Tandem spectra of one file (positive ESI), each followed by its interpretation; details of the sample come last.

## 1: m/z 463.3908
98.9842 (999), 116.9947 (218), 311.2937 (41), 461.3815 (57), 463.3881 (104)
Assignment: Tentative composition C26H56O4P+. This scan alone may not settle the call. Estimated probability 0.75. It comes off at 539 s.
Peak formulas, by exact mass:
m/z 98.9842 H4O4P+
m/z 463.3881 C26H56O4P+ (precursor)

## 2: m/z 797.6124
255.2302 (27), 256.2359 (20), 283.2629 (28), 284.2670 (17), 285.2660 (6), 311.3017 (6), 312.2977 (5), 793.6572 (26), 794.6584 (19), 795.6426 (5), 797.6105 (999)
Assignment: Tentative composition C44H86NaO10+. Another ion of the same compound would help confirm this. It comes off at 542 s.

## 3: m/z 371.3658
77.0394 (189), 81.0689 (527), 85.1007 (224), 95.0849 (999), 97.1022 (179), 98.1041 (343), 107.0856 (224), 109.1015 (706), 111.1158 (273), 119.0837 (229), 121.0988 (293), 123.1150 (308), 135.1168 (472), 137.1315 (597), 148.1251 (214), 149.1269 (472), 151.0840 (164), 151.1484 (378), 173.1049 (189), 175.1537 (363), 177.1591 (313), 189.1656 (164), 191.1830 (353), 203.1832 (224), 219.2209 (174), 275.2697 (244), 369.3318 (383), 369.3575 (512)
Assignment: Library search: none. Tentative formulas, best first: C27H47+ (43% of fragment height). Low-mass fragments fit 151.1484 C11H19+, 137.1315 C10H17+, 135.1168 C10H15+, 111.1158 C8H15+, 109.1015 C8H13+, 107.0856 C8H11+, 95.0849 C7H11+, 85.1007 C6H13+. It comes off at 543 s.

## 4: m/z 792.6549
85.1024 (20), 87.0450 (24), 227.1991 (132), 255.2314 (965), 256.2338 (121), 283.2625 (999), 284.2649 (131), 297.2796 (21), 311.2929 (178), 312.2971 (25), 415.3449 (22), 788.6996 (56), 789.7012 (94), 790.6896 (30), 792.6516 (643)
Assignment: C44H90NO10+; most likely C44H86O10 as [M+NH4]+. No structure assigned. Class: Glycerolipids. Estimated probability 0.86. It comes off at 543 s.
Possible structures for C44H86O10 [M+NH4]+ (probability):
CCCCCCCCCCCCCCCCCC(=O)OCCOCCOCCOCCOCCOCCOCCOC(=O)CCCCCCCCCCC (0.57)
none of these (0.43)
Peak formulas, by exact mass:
m/z 227.1991 C14H27O2+
m/z 255.2314 C16H31O2+
m/z 283.2625 C18H35O2+
m/z 311.2929 C20H39O2+
m/z 792.6516 C44H90NO10+ (precursor)

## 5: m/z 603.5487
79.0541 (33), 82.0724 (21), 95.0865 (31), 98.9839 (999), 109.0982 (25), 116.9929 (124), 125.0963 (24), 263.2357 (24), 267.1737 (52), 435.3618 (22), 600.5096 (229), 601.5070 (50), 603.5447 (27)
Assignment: C36H76O4P+; most likely C36H75O4P as [M+H]+. No structure assigned. Class: Organic phosphoric acids and derivatives. This scan alone may not settle the call. Estimated probability 0.83. It comes off at 544 s.
Possible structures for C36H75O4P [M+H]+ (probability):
tris(2-butyloctyl) phosphate, CCCCCCC(CCCC)COP(=O)(OCC(CCCC)CCCCCC)OCC(CCCC)CCCCCC (0.05)
tridodecyl phosphate, CCCCCCCCCCCCOP(=O)(OCCCCCCCCCCCC)OCCCCCCCCCCCC (0.04)
tris(10-methylundecyl) phosphate, CC(C)CCCCCCCCCOP(=O)(OCCCCCCCCCC(C)C)OCCCCCCCCCC(C)C (0.03)
none of these (0.88)
Peak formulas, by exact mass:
m/z 98.9839 H4O4P+
m/z 603.5447 C36H76O4P+ (precursor)

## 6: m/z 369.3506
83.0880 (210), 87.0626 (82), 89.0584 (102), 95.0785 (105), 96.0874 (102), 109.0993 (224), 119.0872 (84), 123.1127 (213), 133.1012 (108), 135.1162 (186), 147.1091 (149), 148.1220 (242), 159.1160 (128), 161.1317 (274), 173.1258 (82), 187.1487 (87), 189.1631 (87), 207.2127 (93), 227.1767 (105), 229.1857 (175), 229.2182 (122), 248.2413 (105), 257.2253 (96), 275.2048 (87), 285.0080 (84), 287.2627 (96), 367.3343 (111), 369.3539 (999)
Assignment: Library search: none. No confident formula. Low-mass fragments fit 161.1317 C12H17+, 159.1160 C12H15+, 135.1162 C10H15+, 133.1012 C10H13+. It comes off at 545 s.

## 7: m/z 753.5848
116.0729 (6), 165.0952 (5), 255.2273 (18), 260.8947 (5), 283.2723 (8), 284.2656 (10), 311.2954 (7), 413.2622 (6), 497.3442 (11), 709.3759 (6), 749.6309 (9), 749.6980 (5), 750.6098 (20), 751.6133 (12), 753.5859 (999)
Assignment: Tentative composition C44H81O9+. This scan alone may not settle the call. It comes off at 550 s.

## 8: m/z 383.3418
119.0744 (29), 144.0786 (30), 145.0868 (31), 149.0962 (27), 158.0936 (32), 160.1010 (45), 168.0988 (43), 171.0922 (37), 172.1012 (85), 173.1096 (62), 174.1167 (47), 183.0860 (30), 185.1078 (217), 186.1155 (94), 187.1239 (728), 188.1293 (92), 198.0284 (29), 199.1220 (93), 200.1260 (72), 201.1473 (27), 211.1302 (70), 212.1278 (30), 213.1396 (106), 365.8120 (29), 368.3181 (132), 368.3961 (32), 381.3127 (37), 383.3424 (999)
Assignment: Tentative composition C26H43N2+. It comes off at 553 s.

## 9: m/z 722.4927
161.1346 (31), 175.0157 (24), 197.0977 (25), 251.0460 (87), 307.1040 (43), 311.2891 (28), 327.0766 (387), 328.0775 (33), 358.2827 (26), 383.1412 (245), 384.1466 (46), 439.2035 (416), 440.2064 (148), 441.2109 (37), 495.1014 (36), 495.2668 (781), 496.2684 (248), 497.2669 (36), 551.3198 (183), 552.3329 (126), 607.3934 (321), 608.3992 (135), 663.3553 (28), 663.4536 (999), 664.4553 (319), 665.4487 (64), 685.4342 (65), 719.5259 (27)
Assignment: Tentative composition C44H69NO5P+. Estimated probability 0.58. It comes off at 557 s.
Peak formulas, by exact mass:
m/z 251.0460 C12H12O4P+
m/z 327.0766 C18H16O4P+
m/z 439.2035 C26H32O4P+
m/z 495.2668 C30H40O4P+
m/z 552.3329 C34H49O4P+•
m/z 663.4536 C42H64O4P+ (loss of C2H5NO)

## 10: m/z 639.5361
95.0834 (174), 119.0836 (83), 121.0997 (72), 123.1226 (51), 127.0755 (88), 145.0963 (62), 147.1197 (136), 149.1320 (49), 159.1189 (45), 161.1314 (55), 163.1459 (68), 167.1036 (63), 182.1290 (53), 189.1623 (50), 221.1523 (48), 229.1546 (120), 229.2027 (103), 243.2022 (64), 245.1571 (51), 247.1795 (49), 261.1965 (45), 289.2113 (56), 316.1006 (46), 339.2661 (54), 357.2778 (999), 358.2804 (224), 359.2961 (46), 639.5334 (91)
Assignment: Tentative composition C42H71O4+. Estimated probability 0.58. It comes off at 561 s.
Peak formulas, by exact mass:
m/z 127.0755 C7H11O2+
m/z 149.1320 C11H17+
m/z 161.1314 C12H17+
m/z 221.1523 C14H21O2+
m/z 339.2661 C24H35O+
m/z 357.2778 C24H37O2+
m/z 639.5334 C42H71O4+ (precursor)

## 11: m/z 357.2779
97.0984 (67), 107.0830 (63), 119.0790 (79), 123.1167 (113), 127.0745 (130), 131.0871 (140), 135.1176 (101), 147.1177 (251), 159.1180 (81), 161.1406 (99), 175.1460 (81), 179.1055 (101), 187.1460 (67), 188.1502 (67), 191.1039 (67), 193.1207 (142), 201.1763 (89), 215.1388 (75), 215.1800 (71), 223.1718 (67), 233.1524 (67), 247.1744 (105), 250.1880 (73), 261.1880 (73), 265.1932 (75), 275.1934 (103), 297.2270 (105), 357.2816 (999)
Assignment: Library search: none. No confident formula. Low-mass fragments fit 123.1167 C9H15+. It comes off at 561 s.

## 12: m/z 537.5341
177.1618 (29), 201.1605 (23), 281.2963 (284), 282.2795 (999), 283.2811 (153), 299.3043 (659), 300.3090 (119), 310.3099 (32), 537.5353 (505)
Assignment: Tentatively N-[2-(hexadecanoylamino)ethyl]hexadecanamide, CCCCCCCCCCCCCCCC(=O)NCCNC(=O)CCCCCCCCCCCCCCC or a related isomer (C34H68N2O2, [M+H]+). Class: Fatty Acyls. Estimated probability 0.66. It comes off at 568 s.
Possible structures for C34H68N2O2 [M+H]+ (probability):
N-[2-(hexadecanoylamino)ethyl]hexadecanamide, CCCCCCCCCCCCCCCC(=O)NCCNC(=O)CCCCCCCCCCCCCCC (0.66)
none of these (0.34)
Peak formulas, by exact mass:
m/z 282.2795 C18H36NO+
m/z 299.3043 C18H39N2O+

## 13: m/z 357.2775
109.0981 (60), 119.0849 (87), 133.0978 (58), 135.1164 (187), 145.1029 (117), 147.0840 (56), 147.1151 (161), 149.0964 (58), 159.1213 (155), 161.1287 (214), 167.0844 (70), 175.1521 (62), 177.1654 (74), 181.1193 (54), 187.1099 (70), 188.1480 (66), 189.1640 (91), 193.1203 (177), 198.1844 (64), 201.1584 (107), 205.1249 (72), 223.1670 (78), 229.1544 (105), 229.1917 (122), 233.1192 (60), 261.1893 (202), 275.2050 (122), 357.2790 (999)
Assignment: Tentative composition C24H37O2+. Much of the strong signal is not assigned to this ion. It comes off at 597 s.

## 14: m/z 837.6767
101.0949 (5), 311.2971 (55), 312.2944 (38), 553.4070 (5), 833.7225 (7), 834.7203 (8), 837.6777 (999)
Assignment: Tentative composition C48H94NaO9+. Another ion of the same compound would help confirm this. It comes off at 597 s.

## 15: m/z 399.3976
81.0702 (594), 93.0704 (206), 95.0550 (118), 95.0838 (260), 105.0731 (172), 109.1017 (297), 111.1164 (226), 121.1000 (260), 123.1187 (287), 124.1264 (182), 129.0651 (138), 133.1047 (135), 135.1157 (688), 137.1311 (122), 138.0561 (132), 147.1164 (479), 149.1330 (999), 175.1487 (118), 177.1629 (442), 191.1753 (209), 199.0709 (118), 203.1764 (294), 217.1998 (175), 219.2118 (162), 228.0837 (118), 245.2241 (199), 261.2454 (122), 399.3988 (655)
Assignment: Tentative composition C29H51+. Estimated probability 0.57. It comes off at 600 s.
Possible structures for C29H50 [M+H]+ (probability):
CC(C)CCCC(C)C1=C2CCC3C(CCC4(C)C3CCCC4(C)C)C2(C)CC1 (0.09)
CCC(CCC(C)C1=C2CCC3C4CCCCC4(C)CCC3C2(C)CC1)C(C)C (0.06)
CC(C)CCCC(C)C1CCC2C3CC=C4C(C)(C)CCCC4(C)C3CCC12C (0.05)
CCC(CCC(C)C1CCC2=C3CCC4CCCCC4(C)C3CCC21C)C(C)C (0.04)
CCC(CCC(C)C1CCC2C3CC=C4CCCCC4(C)C3CCC12C)C(C)C (0.03)
none of these (0.73)
Peak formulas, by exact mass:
m/z 81.0702 C6H9+
m/z 93.0704 C7H9+
m/z 109.1017 C8H13+
m/z 111.1164 C8H15+
m/z 121.1000 C9H13+
m/z 135.1157 C10H15+
m/z 147.1164 C11H15+
m/z 149.1330 C11H17+
m/z 175.1487 C13H19+
m/z 177.1629 C13H21+
m/z 399.3988 C29H51+ (precursor)

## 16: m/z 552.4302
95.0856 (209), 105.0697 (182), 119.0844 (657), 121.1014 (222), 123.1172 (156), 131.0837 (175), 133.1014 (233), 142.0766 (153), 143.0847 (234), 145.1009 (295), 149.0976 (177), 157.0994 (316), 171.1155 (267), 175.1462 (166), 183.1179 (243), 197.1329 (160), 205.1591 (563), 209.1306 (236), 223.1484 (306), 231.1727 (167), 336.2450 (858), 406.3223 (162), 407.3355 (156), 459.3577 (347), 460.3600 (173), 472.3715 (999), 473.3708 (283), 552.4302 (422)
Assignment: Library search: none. No confident formula. Low-mass fragments fit 145.1009 C11H13+, 143.0847 C11H11+, 133.1014 C10H13+, 123.1172 C9H15+, 121.1014 C9H13+, 105.0697 C8H9+, 95.0856 C7H11+. It comes off at 602 s.

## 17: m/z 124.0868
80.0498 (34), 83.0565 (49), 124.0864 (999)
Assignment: Ion formula C6H10N3+; adduct and structure open. This scan alone may not settle the call. It comes off at 605 s.

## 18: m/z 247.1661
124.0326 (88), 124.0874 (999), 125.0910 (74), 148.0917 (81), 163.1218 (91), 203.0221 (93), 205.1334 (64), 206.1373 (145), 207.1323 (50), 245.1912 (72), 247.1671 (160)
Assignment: Tentative composition C12H19N6+. This scan alone may not settle the call. Estimated probability 0.90. It comes off at 605 s.
Peak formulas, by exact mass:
m/z 124.0874 C6H10N3+
m/z 163.1218 C10H15N2+ (loss of C2H4N4)
m/z 247.1671 C12H19N6+ (precursor)

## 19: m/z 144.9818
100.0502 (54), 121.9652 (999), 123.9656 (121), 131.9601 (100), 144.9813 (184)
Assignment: Likely inorganic or metal-containing ion. Estimated probability 0.80. It comes off at 609 s.

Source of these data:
Organism: Homo sapiens
Acquired on: maXis
Study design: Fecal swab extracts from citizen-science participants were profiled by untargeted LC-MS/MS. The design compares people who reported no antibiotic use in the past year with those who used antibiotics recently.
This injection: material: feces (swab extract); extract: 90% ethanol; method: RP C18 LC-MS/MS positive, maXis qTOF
Title: AMG 500 antibiotics 09222016
